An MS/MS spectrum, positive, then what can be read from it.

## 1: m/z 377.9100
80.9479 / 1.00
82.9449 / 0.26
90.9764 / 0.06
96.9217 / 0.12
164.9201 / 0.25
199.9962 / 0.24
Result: Likely inorganic or metal-containing ion. Observed at 36 s.
